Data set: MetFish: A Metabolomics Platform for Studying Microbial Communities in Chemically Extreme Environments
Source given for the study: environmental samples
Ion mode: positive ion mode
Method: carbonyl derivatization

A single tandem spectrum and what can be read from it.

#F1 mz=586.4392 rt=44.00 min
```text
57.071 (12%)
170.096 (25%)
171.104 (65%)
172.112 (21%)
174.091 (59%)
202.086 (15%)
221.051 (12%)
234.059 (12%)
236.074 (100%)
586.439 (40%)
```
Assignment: By mass alone: 57.071 C4H9+. No formula scored well. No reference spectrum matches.
